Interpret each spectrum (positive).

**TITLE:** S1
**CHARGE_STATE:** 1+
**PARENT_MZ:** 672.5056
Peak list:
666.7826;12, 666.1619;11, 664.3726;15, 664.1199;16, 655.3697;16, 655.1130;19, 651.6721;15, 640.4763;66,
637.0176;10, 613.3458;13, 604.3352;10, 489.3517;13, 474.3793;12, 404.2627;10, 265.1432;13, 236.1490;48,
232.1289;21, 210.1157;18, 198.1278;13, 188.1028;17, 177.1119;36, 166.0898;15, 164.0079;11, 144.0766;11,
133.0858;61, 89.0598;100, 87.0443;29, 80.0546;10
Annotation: Small ions: 144.0766 C5H10N3O2+, 133.0858 C6H13O3+, 89.0598 C4H9O2+, 87.0443 C4H7O2+. Often a marker: 133.0858 (polyethylene glycol unit), 89.0598 (polyethylene glycol unit); isomers are possible. It comes off at 785 s.

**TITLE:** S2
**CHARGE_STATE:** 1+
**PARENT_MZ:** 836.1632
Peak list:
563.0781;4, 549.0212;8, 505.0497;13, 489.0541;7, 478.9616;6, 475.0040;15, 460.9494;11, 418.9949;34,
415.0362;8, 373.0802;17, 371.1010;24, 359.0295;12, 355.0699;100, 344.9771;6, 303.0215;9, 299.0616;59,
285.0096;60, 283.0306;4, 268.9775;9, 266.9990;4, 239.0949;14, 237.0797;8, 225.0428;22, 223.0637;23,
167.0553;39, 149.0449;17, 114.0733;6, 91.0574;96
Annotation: Reads as siloxane background ion. Estimated probability 0.95. It comes off at 776 s.

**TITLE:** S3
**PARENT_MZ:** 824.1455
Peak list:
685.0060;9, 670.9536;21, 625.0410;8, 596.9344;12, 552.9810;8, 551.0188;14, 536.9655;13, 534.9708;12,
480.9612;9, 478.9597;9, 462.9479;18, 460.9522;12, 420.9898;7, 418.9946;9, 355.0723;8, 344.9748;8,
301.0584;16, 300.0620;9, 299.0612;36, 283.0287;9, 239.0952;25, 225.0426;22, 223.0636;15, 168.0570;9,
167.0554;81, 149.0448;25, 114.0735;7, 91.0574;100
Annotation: Reads as siloxane background ion. Estimated probability 0.95. It comes off at 772 s.

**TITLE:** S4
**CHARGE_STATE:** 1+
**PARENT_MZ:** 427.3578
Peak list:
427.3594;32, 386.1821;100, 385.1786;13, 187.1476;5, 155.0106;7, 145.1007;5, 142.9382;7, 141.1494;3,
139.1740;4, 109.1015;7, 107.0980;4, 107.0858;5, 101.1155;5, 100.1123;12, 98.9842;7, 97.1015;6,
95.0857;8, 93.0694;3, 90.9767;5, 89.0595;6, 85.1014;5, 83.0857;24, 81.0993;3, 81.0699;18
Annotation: Small ions: 109.1015 C8H13+, 107.0858 C8H11+, 100.1123 C6H14N+, 97.1015 C7H13+, 95.0857 C7H11+, 89.0595 C4H9O2+, 85.1014 C6H13+, 83.0857 C6H11+, 81.0699 C6H9+. It comes off at 786 s.

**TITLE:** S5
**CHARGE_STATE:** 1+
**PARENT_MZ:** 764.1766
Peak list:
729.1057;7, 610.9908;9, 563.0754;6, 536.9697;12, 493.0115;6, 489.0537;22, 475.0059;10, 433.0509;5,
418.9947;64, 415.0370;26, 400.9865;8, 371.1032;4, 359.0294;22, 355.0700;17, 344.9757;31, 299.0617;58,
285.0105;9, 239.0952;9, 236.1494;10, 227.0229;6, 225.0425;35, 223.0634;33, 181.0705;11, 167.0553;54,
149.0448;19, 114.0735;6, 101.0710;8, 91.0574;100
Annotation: Reads as siloxane background ion. Estimated probability 0.95. It comes off at 781 s.

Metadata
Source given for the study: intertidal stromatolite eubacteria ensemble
MS platform: Q Exactive
Preparation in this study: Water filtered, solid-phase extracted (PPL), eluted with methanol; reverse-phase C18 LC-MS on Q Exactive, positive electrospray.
Material: pool water (dissolved organic matter)
Setting: stromatolite barrage pool
Site: S7
Extract: methanol (100%)
Method: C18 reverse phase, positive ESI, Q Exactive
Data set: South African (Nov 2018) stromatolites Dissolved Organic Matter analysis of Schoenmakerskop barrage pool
